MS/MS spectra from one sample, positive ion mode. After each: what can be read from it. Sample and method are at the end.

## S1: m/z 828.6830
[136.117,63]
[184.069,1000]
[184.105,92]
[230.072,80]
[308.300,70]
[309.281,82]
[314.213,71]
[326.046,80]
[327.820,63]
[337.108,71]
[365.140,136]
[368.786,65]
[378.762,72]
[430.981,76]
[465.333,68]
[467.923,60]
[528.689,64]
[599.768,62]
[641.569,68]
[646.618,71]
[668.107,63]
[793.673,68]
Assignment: Ion formula probably C48H95NO7P+. It comes off at 557 s.

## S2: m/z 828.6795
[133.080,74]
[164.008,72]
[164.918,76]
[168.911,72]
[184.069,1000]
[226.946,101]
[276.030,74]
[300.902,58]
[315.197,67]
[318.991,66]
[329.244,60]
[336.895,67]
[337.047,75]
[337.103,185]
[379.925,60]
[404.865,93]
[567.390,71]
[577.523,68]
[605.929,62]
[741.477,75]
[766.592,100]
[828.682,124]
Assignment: Ion formula probably C48H95NO7P+. Much of the strong signal is not assigned to this ion. It comes off at 524 s.

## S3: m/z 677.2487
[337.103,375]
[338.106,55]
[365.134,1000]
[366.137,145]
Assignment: Formula candidates: C27H41N4O16+, score 0.09. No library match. It comes off at 591 s.

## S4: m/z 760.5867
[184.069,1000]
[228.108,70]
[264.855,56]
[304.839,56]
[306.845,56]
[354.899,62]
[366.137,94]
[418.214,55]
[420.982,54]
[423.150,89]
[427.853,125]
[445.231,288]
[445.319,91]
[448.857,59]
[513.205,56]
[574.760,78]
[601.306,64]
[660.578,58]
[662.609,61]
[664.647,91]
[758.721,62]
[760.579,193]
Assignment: Ion formula probably C42H83NO8P+. Much of the strong signal is not assigned to this ion. It comes off at 508 s.

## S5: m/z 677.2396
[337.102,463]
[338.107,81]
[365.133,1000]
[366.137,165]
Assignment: Formula candidates: C33H41O15+, score 0.26; C31H42NaO15+, score 0.13. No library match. It comes off at 598 s.

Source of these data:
Mass spectrometer: maXis
Run details: run type: blank
Project: Letrozole Treated Mice Fecal Metabolome
MassIVE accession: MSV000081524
